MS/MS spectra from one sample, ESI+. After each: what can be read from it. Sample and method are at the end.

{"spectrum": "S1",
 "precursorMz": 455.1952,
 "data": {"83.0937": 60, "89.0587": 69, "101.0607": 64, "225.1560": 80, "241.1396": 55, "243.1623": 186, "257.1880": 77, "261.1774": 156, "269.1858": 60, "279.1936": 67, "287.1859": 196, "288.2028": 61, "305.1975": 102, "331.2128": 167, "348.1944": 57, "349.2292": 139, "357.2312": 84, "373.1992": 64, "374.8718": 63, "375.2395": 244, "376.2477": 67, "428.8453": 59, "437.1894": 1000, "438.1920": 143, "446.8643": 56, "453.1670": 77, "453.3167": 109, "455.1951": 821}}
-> Neutral losses: SO3 to 375.2395. By mass alone: 89.0587 C4H9O2+. Candidate ion formulas, none certain: C19H37O8P2+ 0.16. Observed at 6.1 min.

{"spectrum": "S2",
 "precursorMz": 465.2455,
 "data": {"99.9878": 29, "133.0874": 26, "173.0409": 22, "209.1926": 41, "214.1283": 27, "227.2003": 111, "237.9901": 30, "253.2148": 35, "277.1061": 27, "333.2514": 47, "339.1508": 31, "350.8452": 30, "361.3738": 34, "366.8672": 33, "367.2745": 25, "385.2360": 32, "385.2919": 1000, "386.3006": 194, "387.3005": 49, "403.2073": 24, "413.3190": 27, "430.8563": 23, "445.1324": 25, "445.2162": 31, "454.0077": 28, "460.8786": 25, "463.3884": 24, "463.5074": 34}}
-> [M+Na]+ of C20H42O8S; a weak lead is CCCCCCCCCCCCOCCOCCOCCOCCOS(=O)(=O)O or something close to it. A better scan would help confirm this. (p = 0.56). Observed at 6.2 min.
Fragment ions: m/z 209.1926 C14H25O+; m/z 227.2003 C14H27O2+; m/z 385.2919 C20H42NaO5+
Possible structures for C20H42O8S [M+Na]+ (probability): CCCCCCCCCCCCOCCOCCOCCOCCOS(=O)(=O)O: 56%; other: 44%

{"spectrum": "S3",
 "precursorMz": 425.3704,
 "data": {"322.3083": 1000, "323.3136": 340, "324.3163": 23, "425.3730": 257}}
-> [M+H]+ of C25H48N2O3; a weak lead is CCCCCCCCC=CCCCCCCCC(=O)NCCC[N+](C)(C)CC(=O)[O-] or something close to it. (p = 0.69). Observed at 6.0 min.
Fragment ions: m/z 322.3083 C21H40NO+; m/z 425.3730 precursor
Possible structures for C25H48N2O3 [M+H]+ (probability): CCCCCCCCC=CCCCCCCCC(=O)NCCC[N+](C)(C)CC(=O)[O-]: 69%; other: 31%

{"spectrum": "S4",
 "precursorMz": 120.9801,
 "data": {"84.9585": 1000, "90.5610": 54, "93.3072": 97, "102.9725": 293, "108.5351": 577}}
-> Likely calcium adduct ion: CaCH5O4+. A better scan would help confirm this. (p = 0.80). Observed at 5.7 min.

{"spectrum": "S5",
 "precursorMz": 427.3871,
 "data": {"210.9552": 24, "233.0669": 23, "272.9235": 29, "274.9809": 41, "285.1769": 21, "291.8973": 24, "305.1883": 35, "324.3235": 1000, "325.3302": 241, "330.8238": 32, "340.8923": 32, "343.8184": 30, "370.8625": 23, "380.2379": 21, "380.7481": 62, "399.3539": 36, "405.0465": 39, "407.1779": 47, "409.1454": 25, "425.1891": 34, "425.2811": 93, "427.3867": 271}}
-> Composition C25H51N2O3+; not identified further. A better scan would help confirm this. (p = 0.91). Observed at 6.4 min.
Fragment ions: m/z 324.3235 C21H42NO+; m/z 427.3867 precursor
Possible structures for C25H50N2O3 [M+H]+ (probability): carboxymethyl-dimethyl-[3-(octadecanoylamino)propyl]azanium, CCCCCCCCCCCCCCCCCC(=O)NCCC[N+](C)(C)CC(=O)[O-]: 40%; CC(C)CCCCCCCCCCCCCCC(=O)NCCC[N+](C)(C)CC(=O)[O-]: 4%; other: 56%

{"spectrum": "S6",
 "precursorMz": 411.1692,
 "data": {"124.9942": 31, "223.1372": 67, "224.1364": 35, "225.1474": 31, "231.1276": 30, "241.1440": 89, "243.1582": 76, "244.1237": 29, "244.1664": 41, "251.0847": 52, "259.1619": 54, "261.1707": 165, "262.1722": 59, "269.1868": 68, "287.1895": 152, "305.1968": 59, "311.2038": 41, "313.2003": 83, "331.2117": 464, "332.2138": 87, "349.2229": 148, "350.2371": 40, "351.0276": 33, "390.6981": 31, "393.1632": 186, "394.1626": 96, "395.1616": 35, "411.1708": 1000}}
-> Neutral losses: SO3 to 331.2117. Candidate ion formulas, none certain: C17H33O7P2+ 0.10. Observed at 6.0 min.

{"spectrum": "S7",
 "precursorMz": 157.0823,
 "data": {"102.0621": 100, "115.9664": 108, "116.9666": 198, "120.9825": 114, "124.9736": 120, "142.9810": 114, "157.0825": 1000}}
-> Reads as inorganic or metal-containing ion. A better scan would help confirm this. (p = 0.64). Observed at 5.6 min.

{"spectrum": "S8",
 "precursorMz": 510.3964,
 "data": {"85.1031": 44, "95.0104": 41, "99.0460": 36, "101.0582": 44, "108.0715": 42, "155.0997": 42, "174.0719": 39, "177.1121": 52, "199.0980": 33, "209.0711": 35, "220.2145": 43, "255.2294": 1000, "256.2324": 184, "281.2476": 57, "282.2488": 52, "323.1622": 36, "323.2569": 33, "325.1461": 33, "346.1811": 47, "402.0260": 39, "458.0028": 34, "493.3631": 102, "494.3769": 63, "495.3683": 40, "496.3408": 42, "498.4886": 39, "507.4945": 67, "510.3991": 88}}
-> [M+NH4]+ of C26H52O8; a weak lead is CCCCCCCCCCCCCC(=O)OCCOCCOCCOCCOCCOCCO or something close to it. Class: Fatty Acyls. A better scan would help confirm this. (p = 0.52). Observed at 7.0 min.
Fragment ions: m/z 85.1031 C6H13+; m/z 101.0582 C5H9O2+; m/z 177.1121 C8H17O4+; m/z 255.2294 C16H31O2+; m/z 510.3991 precursor
Possible structures for C26H52O8 [M+NH4]+ (probability): CCCCCCCCCCCCCC(=O)OCCOCCOCCOCCOCCOCCO: 52%; other: 48%

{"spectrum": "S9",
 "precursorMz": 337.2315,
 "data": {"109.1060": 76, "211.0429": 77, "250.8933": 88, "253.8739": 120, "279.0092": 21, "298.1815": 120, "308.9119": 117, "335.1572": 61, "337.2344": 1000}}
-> Best ion formula, uncertain: C18H34NaO4+. This ion alone may not settle the call. Observed at 6.4 min.

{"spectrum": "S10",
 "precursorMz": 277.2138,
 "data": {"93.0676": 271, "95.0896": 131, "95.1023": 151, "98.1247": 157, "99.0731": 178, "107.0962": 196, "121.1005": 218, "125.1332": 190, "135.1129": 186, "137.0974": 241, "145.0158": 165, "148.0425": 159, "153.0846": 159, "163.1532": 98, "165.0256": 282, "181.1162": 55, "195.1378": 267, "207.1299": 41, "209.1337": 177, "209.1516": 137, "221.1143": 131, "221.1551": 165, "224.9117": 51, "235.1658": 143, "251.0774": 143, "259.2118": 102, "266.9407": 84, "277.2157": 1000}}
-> Best ion formula, uncertain: C18H29O2+. A better scan would help confirm this. Some main peaks are unassigned, so the spectrum may be mixed. Observed at 5.9 min.

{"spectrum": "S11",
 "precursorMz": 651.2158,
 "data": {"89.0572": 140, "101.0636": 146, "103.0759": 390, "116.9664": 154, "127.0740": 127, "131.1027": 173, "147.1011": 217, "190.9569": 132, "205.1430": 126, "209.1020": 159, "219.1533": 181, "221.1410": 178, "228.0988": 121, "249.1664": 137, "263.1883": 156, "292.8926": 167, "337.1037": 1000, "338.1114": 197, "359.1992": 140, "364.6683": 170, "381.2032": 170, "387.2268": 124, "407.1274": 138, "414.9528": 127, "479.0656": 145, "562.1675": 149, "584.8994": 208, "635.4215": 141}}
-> Likely Diethylene glycol dibenzoate, O=C(OCCOCCOC(=O)c1ccccc1)c1ccccc1 (C18H18O5, [2M+Na]+). This ion alone may not settle the call. (p = 0.72). Observed at 5.4 min.
Fragment ions: m/z 103.0759 C5H11O2+; m/z 147.1011 C7H15O3+; m/z 205.1430 C10H21O4+; m/z 209.1020 C8H17O6+; m/z 249.1664 C19H21+

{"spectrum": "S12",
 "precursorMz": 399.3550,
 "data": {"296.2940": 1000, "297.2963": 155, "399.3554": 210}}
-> Likely pendecamaine, CCCCCCCCCCCCCCCC(=O)NCCC[N+](C)(C)CC(=O)[O-] or a close isomer (C23H46N2O3, [M+H]+). Class: Carboxylic acids and derivatives. (p = 0.80). Observed at 5.8 min.
Fragment ions: m/z 296.2940 C19H38NO+; m/z 399.3554 precursor
Possible structures for C23H46N2O3 [M+H]+ (probability): pendecamaine, CCCCCCCCCCCCCCCC(=O)NCCC[N+](C)(C)CC(=O)[O-]: 80%; other: 20%

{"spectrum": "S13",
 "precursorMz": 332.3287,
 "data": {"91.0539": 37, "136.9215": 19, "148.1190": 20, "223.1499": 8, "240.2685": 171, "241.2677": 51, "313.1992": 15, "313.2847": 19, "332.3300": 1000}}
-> Benzyl-dimethyl-tetradecylammonium, CCCCCCCCCCCCCC[N+](C)(C)Cc1ccccc1 or a close isomer (C23H42N, [M]+). Class: Benzene and substituted derivatives. A better scan would help confirm this. (p = 0.91). Observed at 6.3 min.
Fragment ions: m/z 91.0539 C7H7+; m/z 240.2685 C16H34N+; m/z 332.3300 precursor
Possible structures (probability): Benzyl-dimethyl-tetradecylammonium, CCCCCCCCCCCCCC[N+](C)(C)Cc1ccccc1 as [M]+: 39%; N-benzylhexadecan-1-amine, CCCCCCCCCCCCCCCCNCc1ccccc1 as [M+H]+: 4%; Piptamine(antibiotic), CCCCCCCCCCCCCCCN(C)Cc1ccccc1 as [M+H]+: 4%; other: 53%

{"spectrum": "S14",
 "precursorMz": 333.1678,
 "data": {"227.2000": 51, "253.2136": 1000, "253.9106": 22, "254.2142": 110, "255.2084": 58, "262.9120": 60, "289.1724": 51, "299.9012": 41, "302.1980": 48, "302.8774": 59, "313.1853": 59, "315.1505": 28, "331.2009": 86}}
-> [M+Na]+ of C14H30O5S; a weak lead is C12-ae1s (tentative), CCCCCCCCCCCCOCCOS(=O)(=O)O or something close to it. Class: Organic sulfuric acids and derivatives. A better scan would help confirm this. (p = 0.58). Observed at 5.8 min.
Fragment ions: m/z 227.2000 C14H27O2+; m/z 253.2136 C14H30NaO2+
Possible structures for C14H30O5S [M+Na]+ (probability): C12-ae1s (tentative), CCCCCCCCCCCCOCCOS(=O)(=O)O: 58%; other: 42%

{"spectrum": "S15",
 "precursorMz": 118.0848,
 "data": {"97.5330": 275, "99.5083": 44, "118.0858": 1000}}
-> Best ion formula, uncertain: C5H12NO2+. A better scan would help confirm this. Observed at 6.1 min.

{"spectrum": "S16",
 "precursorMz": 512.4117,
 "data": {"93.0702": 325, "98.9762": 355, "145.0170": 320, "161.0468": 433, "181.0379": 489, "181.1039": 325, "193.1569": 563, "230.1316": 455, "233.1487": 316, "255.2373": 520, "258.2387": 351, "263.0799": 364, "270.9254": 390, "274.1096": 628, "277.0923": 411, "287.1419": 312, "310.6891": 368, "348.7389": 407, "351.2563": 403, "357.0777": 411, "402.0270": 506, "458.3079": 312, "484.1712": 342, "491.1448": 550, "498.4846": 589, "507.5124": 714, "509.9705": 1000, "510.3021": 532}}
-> Composition C26H58NO8+; not identified further. A better scan would help confirm this. Some main peaks are unassigned, so the spectrum may be mixed. Observed at 6.7 min.

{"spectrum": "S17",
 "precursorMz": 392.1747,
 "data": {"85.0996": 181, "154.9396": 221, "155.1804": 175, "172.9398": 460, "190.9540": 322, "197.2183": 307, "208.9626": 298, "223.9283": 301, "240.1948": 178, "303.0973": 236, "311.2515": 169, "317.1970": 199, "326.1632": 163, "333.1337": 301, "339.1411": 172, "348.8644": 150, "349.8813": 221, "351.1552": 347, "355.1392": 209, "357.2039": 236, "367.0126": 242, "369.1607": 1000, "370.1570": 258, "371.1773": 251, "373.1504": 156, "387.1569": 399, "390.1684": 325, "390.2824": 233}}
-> By mass alone: 155.1804 C11H23+, 85.0996 C6H13+. Observed at 6.2 min.

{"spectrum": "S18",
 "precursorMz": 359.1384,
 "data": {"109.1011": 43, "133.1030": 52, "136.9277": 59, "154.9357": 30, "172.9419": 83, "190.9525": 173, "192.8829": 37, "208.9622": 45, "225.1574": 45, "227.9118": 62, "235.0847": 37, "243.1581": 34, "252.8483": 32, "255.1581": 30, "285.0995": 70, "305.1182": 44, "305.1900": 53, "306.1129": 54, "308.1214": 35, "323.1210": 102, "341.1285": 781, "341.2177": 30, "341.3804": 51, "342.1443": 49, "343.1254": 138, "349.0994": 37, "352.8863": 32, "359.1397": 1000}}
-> Neutral losses: H2O to 341.1285. Candidate ion formulas, none certain: C13H29O7P2+ 0.33. Observed at 5.5 min.

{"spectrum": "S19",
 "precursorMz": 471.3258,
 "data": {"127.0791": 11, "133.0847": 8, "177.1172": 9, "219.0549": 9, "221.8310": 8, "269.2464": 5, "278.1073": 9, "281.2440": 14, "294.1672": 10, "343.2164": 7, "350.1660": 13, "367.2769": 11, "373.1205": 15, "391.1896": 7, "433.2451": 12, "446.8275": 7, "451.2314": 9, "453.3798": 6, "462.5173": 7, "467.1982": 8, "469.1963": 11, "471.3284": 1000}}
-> Composition C24H48NaO7+; not identified further. This ion alone may not settle the call. Observed at 7.0 min.

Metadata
Species: Homo sapiens
MS platform: maXis
Preparation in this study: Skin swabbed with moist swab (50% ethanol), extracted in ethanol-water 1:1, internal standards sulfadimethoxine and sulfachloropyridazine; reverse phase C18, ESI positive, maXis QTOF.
Method: C18 reverse phase, ESI positive, maXis
Extract: ethanol-water 1:1
Material: facial skin swab
Clinical group: healthy
Dataset: Shiseido skin samples
Repository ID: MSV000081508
